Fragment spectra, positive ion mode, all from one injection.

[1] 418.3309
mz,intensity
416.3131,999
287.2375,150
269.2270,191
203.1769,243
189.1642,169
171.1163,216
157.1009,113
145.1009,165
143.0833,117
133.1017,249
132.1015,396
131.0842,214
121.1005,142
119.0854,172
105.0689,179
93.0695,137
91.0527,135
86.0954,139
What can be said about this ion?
Probably FA 20:4 amide of leucine, C26H43NO3, as [M+H]+. Retention 7.9 min.

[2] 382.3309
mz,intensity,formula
265.2514,88,C18H33O+
163.1504,40,
149.1318,58,C11H17+
139.1123,33,
135.1164,183,C10H15+
121.1006,133,C9H13+
118.0853,999,C5H12NO2+
111.1159,54,C8H15+
111.0787,45,
109.1001,52,C8H13+
107.0847,126,C8H11+
98.1034,28,
97.1014,28,
95.0840,64,
94.0754,31,
93.0699,154,C7H9+
81.0697,55,C6H9+
79.0538,42,C6H7+
Which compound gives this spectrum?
Tentatively the lipid FA 18:1 amide of norvaline (C23H43NO3, [M+H]+). Retention 8.1 min.

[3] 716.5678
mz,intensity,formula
698.5767,24,
597.4880,28,
575.4965,23,
536.5028,79,C34H66NO3+
520.5054,68,C34H66NO2+
519.4976,63,
518.4899,187,C34H64NO2+
506.4883,80,
333.2431,22,
283.2834,26,
282.2816,39,
266.2874,26,
265.2714,162,
264.2675,999,C18H34N+
253.2693,96,
252.2672,236,C17H34N+
184.0730,36,
153.0730,23,
What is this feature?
Tentatively the lipid HexCer 34:1;O3 (C40H77NO9, [M+H]+). Retention 9.5 min.

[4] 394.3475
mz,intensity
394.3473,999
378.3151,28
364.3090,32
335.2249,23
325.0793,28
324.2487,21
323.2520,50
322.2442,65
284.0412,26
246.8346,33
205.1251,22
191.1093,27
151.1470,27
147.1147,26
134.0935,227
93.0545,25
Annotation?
Ion formula C28H44N+; adduct and structure open. A better scan would help confirm this. Retention 9.7 min.

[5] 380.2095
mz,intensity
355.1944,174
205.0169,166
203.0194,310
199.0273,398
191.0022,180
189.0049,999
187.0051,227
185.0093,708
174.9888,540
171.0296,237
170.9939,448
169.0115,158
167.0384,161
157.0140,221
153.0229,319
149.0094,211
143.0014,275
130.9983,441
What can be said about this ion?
Likely metal adduct ion. Retention 8.4 min.

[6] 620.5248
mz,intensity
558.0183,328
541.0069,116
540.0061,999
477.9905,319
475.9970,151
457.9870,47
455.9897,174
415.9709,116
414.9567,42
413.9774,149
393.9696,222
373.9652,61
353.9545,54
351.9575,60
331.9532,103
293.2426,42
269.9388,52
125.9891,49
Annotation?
Ion formula probably C38H70NO5+. Much of the strong signal is not assigned to this ion. Retention 9.8 min.

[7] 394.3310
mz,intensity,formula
348.3251,55,C23H42NO+ (CH2O2 lost)
335.1674,57,
334.1657,74,
263.2383,111,
245.2266,69,
170.9987,63,
169.0187,63,
147.1135,98,
132.1010,999,C6H14NO2+
119.1145,52,
109.1019,124,
106.0724,91,
101.0831,53,
100.0787,111,
93.0656,72,
87.0976,51,
86.0967,490,C5H12N+
81.0716,94,
Annotation?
Probably FA 18:2 amide of leucine, C24H43NO3, as [M+H]+. Retention 8.0 min.

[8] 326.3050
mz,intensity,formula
326.3029,49,precursor
309.2772,273,C20H37O2+ (NH3 lost)
308.2935,999,C20H38NO+ (H2O lost)
256.8972,73,
167.1404,50,
163.1496,51,
149.1336,96,
135.1170,148,C10H15+
122.1049,40,
121.1022,221,
119.0844,44,C9H11+
109.1001,91,C8H13+
107.0878,171,
100.0770,42,
97.1010,126,C7H13+
95.0859,175,C7H11+
93.0684,51,
81.0709,104,
Which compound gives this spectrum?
Likely formula C20H39NO2 ([M+H]+, ion C20H40NO2+). Retention 7.6 min.

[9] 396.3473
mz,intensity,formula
265.2545,41,
247.2423,39,
225.0439,31,
203.0226,35,
163.1492,36,
149.1343,67,
135.1152,121,
133.1052,73,
132.1016,999,C6H14NO2+
121.1004,113,C9H13+
111.1204,34,
109.1045,36,
107.0850,84,C8H11+
95.0846,126,C7H11+
93.0685,80,
87.0969,41,
86.0965,502,C5H12N+
79.0848,30,
Identity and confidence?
Probably FA 18:1 amide of leucine, C24H45NO3, as [M+H]+. A better scan would help confirm this. Retention 8.3 min.

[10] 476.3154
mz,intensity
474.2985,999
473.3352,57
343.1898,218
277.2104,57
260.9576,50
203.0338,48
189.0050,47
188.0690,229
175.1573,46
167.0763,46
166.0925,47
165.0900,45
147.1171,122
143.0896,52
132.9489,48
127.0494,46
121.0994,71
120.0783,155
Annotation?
Ion formula C31H42NO3+; adduct and structure open. A better scan would help confirm this. Retention 7.9 min.

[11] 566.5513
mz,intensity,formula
566.5522,206,precursor
467.3800,95,
433.3279,149,
369.2753,127,
327.3387,107,
311.3119,116,
310.3098,386,C20H40NO+
304.2001,156,
300.2899,954,C18H38NO2+
283.2851,138,
282.2778,999,C18H36NO+
276.1672,250,
270.2767,96,
252.2775,121,
189.1235,177,
177.0892,208,
173.1306,121,
164.9195,200,
What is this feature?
Ion formula probably C36H72NO3+. A better scan would help confirm this. Retention 9.5 min.

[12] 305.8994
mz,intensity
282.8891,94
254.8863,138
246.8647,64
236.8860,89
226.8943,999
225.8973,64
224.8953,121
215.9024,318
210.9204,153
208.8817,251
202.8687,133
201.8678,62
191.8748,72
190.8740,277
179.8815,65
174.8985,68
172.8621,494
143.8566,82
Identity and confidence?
Likely inorganic or metal-containing ion. Retention 12.3 min.

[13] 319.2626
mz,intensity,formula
287.2366,424,C20H31O+ (CH4O lost)
269.2250,464,C20H29+ (CH6O2 lost)
185.1312,439,
175.1493,421,
161.1320,591,C12H17+
161.0951,442,C11H13O+
147.1155,828,C11H15+
145.1000,436,C11H13+
143.0854,477,C11H11+
133.1004,999,C10H13+
131.0850,747,C10H11+
121.1011,695,C9H13+
119.0852,782,C9H11+
117.0684,384,
107.0849,596,C8H11+
105.0693,697,C8H9+
93.0696,666,C7H9+
91.0551,531,
What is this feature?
Tentatively the lipid FA 20:4 methyl ester (C21H34O2, [M+H]+). Retention 8.7 min.

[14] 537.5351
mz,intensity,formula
500.2246,22,
347.1805,32,
321.9409,29,
311.9801,21,
299.3080,105,
287.1584,21,
284.2701,25,
283.3171,28,
283.2798,156,
282.2791,999,C18H36NO+
281.2942,129,C18H37N2+
254.2457,25,
200.0013,22,
175.0296,37,
170.9931,24,
158.9642,22,
132.9865,49,
Identity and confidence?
Likely formula C34H68N2O2 ([M+H]+, ion C34H69N2O2+). A better scan would help confirm this. Retention 11.2 min.
Ranked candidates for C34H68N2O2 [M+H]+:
  0.45 N-[2-(hexadecanoylamino)ethyl]hexadecanamide, CCCCCCCCCCCCCCCC(=O)NCCNC(=O)CCCCCCCCCCCCCCC
  0.55 none of these

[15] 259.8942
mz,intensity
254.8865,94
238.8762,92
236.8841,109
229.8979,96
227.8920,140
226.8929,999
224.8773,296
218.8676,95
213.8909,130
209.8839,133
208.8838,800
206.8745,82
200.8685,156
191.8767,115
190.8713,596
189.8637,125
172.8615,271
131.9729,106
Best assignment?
Likely inorganic or metal-containing ion. Retention 12.3 min.

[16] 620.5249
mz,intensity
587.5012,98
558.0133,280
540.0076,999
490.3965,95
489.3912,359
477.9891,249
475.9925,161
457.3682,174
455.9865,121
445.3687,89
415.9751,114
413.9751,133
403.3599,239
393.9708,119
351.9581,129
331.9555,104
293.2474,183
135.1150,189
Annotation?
No annotation. Retention 10.1 min.

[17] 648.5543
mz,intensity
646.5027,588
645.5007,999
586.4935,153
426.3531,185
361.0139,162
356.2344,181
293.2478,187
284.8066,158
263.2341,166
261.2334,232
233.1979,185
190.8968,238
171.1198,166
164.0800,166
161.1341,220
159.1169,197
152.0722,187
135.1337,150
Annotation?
Ion formula probably C40H74NO5+. Retention 10.0 min.

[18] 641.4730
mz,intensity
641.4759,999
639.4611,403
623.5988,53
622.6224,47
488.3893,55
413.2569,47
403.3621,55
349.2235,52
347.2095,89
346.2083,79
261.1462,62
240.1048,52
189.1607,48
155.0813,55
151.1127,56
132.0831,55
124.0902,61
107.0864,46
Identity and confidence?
Low-mass fragments fit 155.0813 C7H11N2O2+. Retention 9.7 min.

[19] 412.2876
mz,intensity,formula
365.2873,107,
364.2852,549,
318.2772,130,C21H36NO+ (C2H6O2S lost)
175.1482,44,C13H19+
151.0588,79,
150.0583,999,C5H12NO2S+
135.1142,41,
135.0275,46,
134.0359,57,
133.0990,42,
133.0312,999,C5H9O2S+
121.0991,81,
119.0836,44,
109.1021,48,
106.0486,55,C3H8NO3+
104.0527,623,C4H10NS+
102.0554,77,C4H8NO2+
95.0862,111,
Best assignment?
Tentatively the lipid FA 18:2 amide of methionine (C23H41NO3S, [M+H]+). Retention 7.7 min.

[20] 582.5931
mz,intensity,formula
580.5001,45,
579.4987,62,
538.5335,65,
537.5460,97,
362.1007,48,
349.1048,53,
337.1001,62,
321.2099,43,
300.3235,58,
299.3067,320,
298.9199,51,
283.2909,99,
282.2787,999,C18H36NO+
281.2960,272,
245.0296,56,
237.0020,86,
166.0619,53,
162.0538,46,
Identity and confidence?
[M+NH4]+ of C36H72N2O2; a weak lead is N-[2-(hexadecanoylamino)ethyl]octadecanamide, CCCCCCCCCCCCCCCCCC(=O)NCCNC(=O)CCCCCCCCCCCCCCC or something close to it. A better scan would help confirm this. Retention 11.2 min.
Ranked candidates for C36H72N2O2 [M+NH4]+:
  0.52 N-[2-(hexadecanoylamino)ethyl]octadecanamide, CCCCCCCCCCCCCCCCCC(=O)NCCNC(=O)CCCCCCCCCCCCCCC
  0.48 none of these

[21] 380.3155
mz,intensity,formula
261.2210,37,
245.2236,55,
161.1330,82,
149.1344,37,
135.1217,92,
133.0970,88,
123.1155,84,C9H15+
121.1019,64,
119.0884,85,
118.0854,999,C5H12NO2+
109.1010,163,C8H13+
107.0864,61,
105.0708,61,
95.0860,186,C7H11+
93.0704,52,C7H9+
91.0546,82,C7H7+
81.0712,65,
79.0565,42,
Best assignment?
Tentatively the lipid FA 18:2 amide of valine (C23H41NO3, [M+H]+). A better scan would help confirm this. Retention 7.7 min.

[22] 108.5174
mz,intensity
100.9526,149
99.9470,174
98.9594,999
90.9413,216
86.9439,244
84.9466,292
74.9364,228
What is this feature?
Likely inorganic or metal-containing ion. A better scan would help confirm this. Retention 12.2 min.

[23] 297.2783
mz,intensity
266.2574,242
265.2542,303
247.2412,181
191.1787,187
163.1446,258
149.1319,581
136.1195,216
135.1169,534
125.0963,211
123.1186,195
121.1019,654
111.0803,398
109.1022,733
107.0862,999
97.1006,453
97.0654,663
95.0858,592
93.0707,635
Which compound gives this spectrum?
Ion formula C19H37O2+; adduct and structure open. A better scan would help confirm this. Retention 8.0 min.

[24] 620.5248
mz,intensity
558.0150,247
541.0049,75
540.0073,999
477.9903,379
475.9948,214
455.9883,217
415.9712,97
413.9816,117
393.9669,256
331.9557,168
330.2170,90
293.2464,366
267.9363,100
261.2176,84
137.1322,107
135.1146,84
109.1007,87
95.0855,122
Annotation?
Low-mass fragments fit 137.1322 C10H17+, 109.1007 C8H13+, 95.0855 C7H11+. Retention 10.0 min.

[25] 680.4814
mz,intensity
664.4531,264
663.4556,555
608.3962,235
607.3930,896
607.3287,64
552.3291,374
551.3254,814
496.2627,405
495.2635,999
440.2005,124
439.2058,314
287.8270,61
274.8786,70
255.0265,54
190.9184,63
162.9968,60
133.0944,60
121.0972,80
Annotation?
Ion formula probably C42H67NO4P+. A better scan would help confirm this. Retention 10.8 min.

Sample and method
Organism: Mus musculus
MS platform: impact
Health: healthy
Material: caecum tissue
Extract: methanol-water (1:1)
Method: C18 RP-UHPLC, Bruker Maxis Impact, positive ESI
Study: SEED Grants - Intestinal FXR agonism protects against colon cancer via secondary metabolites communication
